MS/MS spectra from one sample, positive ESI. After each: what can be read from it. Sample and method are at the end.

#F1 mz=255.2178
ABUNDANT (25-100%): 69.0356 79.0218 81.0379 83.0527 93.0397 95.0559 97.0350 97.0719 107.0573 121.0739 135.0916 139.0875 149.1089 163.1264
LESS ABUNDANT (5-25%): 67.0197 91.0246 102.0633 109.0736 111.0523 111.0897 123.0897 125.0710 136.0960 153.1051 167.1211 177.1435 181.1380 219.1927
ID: Fragments with one fitting formula: 125.0710 C6H9N2O+. Elutes at 260 s.

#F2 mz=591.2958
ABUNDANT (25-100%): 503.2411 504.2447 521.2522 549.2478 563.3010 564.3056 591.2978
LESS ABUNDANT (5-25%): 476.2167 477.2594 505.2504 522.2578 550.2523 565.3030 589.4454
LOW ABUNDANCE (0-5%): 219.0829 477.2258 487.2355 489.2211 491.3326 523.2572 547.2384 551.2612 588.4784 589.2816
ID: Mass differences fit CO to 563.3010, C3H6 to 549.2478. Elutes at 383 s.

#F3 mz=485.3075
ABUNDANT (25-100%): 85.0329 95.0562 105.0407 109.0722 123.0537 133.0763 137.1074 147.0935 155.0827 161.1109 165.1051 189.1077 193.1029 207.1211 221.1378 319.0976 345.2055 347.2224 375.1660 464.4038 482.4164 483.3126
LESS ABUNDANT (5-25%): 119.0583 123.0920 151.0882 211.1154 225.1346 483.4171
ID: Fragments with one fitting formula: 137.1074 C8H13N2+, 133.0763 C8H9N2+, 123.0920 C7H11N2+. Elutes at 226 s.

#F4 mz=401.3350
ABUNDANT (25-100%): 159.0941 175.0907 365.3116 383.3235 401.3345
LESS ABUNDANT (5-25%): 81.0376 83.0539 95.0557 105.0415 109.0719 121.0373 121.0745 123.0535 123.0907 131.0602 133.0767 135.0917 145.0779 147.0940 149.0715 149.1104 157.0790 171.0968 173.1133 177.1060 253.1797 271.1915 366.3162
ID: Mass differences fit H2O to 383.3235. Fragments with one fitting formula: 135.0917 C8H11N2+, 131.0602 C8H7N2+. Elutes at 337 s.

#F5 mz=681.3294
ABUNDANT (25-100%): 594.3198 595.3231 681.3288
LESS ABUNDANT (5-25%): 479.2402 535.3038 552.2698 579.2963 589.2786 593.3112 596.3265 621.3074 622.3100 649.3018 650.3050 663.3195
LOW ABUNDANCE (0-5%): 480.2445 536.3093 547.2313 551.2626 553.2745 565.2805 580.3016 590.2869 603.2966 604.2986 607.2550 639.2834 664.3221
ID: Mass differences fit H2O to 663.3195, CH4O to 649.3018, C2H4O2 to 621.3074. Tentative formulas, best first: C39H45N4O7+ (89% of fragment height). Elutes at 360 s.

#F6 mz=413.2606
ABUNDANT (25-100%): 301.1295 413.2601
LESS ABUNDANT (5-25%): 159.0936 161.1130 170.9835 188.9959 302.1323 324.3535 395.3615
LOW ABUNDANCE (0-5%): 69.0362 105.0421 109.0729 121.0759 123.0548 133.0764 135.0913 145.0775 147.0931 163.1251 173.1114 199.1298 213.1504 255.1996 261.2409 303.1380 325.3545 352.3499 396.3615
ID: Fragments with one fitting formula: 135.0913 C8H11N2+, 133.0764 C8H9N2+, 121.0759 C7H9N2+. Elutes at 359 s.

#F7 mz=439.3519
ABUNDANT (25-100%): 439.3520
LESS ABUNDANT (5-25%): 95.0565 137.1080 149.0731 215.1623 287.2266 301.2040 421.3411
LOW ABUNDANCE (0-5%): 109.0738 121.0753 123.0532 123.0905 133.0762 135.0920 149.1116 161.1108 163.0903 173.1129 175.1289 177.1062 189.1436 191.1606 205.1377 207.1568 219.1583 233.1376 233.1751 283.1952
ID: Mass differences fit H2O to 421.3411. Fragments with one fitting formula: 137.1080 C8H13N2+, 135.0920 C8H11N2+, 133.0762 C8H9N2+. Elutes at 350 s.

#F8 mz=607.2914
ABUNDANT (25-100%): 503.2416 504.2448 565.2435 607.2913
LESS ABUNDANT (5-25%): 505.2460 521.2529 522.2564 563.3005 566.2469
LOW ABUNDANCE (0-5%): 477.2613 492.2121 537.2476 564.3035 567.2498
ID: Mass differences fit C3H6 to 565.2435, CO2 to 563.3005. Elutes at 383 s.

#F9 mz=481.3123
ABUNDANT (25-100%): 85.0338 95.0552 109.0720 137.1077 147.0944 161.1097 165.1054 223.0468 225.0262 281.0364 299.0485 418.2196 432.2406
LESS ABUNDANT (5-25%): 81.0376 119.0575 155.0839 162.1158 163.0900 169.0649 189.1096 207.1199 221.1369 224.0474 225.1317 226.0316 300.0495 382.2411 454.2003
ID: Fragments with one fitting formula: 137.1077 C8H13N2+. Elutes at 255 s.

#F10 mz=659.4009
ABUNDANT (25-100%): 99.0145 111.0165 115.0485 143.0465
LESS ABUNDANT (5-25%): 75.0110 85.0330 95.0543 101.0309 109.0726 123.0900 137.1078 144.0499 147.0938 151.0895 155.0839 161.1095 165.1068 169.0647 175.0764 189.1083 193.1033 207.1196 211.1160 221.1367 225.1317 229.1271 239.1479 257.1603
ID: Fragments with one fitting formula: 137.1078 C8H13N2+. Elutes at 222 s.

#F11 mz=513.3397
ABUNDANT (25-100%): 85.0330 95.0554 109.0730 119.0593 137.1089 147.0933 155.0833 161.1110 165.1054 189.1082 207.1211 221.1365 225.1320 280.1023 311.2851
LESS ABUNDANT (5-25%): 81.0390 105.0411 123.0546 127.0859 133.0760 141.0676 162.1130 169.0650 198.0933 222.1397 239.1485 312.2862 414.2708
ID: Fragments with one fitting formula: 133.0760 C8H9N2+. Elutes at 241 s.

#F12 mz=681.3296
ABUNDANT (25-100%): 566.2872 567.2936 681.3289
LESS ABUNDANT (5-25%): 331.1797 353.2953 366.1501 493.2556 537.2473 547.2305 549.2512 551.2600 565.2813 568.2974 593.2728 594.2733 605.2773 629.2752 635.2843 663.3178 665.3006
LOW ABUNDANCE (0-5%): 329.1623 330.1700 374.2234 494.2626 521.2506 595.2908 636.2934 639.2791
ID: Ion C39H45N4O7+, likely [M+H]+ of C39H44N4O7; structure open. A better scan would help confirm this. Elutes at 333 s.
Assigned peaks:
  330.1700 C19H24NO4+
  331.1797 C22H23N2O+
  353.2953 C24H37N2+
  366.1501 C25H20NO2+
  374.2234 C24H28N3O+
  493.2556 C28H35N3O5+•
  565.2813 C34H37N4O4+
  566.2872 C31H40N3O7+
  567.2936 C31H41N3O7+•
  595.2908 C35H39N4O5+ (C4H6O2 lost)
  629.2752 C38H37N4O5+ (CH8O2 lost)
  635.2843 C37H39N4O6+ (C2H6O lost)
  663.3178 C39H43N4O6+ (H2O lost)
  681.3289 C39H45N4O7+ precursor

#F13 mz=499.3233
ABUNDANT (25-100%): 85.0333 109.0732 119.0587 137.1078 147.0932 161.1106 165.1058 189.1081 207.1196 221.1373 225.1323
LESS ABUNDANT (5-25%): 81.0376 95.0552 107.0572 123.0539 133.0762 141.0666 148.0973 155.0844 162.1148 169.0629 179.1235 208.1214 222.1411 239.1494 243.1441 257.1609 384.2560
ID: Fragments with one fitting formula: 137.1078 C8H13N2+, 133.0762 C8H9N2+. Elutes at 251 s.

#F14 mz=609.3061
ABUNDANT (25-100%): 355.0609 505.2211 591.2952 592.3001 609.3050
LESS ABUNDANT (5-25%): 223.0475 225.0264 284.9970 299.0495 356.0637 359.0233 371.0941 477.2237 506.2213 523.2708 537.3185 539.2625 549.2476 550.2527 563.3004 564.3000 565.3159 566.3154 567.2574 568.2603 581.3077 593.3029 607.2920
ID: Mass differences fit H2O to 591.2952, C3H6 to 567.2574, CO2 to 565.3159, CH2O2 to 563.3004. Tentative formulas, best first: C34H42N4NaO5+ (80% of fragment height). Elutes at 339 s.

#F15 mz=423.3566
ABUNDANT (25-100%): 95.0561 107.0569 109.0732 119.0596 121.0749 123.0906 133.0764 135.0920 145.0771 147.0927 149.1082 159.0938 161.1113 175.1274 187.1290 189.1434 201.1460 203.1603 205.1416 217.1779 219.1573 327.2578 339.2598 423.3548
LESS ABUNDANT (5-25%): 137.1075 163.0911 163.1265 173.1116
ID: Fragments with one fitting formula: 137.1075 C8H13N2+, 135.0920 C8H11N2+, 133.0764 C8H9N2+. Elutes at 356 s.

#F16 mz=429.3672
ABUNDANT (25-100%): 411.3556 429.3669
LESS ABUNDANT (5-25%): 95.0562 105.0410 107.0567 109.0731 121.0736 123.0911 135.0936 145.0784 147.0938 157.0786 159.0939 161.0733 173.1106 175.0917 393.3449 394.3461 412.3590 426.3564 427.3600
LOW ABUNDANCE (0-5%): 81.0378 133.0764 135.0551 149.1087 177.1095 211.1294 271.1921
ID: Mass differences fit H2O to 411.3556, 2 H2O to 393.3449. Fragments with one fitting formula: 133.0764 C8H9N2+, 123.0911 C7H11N2+. Elutes at 366 s.

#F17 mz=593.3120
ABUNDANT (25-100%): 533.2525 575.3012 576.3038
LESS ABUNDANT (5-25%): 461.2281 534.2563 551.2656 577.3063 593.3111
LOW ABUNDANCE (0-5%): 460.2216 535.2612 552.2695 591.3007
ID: Mass differences fit H2O to 575.3012, C3H6 to 551.2656. Elutes at 352 s.

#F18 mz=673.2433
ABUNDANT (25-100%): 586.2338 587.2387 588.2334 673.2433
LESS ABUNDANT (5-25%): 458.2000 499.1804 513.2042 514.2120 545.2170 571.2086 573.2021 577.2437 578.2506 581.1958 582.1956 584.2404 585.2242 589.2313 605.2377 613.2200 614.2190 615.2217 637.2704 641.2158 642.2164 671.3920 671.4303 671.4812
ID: Mass differences fit CH4O to 641.2158, C2H4O2 to 613.2200. Elutes at 336 s.

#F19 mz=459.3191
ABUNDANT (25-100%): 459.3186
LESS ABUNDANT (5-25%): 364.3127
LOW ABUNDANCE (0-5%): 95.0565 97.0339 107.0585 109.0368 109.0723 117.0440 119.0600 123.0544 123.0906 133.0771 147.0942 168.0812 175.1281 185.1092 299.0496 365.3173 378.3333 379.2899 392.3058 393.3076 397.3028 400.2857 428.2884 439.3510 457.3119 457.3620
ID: Fragments with one fitting formula: 168.0812 C12H10N+, 119.0600 C7H7N2+. Elutes at 335 s.

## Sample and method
Source: Moorena bouillonii
Instrument: impact HD
Study design: Crude extracts of field-collected -cultured Moorena bouillonii and related Lyngbya cyanobacteria from many tropical sites were profiled by LC-MS/MS for molecular networking. Samples include QC and analysis blanks; sites include shrimp-associated and non-associated collections.
Latitude and longitude as deposited: 15.16 N, 145.76 E
Shrimp association: shrimp
Material: cyanobacterial biomass
Extract: dichloromethane-methanol (2:1)
Setting: Saipan
Title: Moorena bouillonii extracts
Keywords: Cyanobacterium, Moorena bouillonii
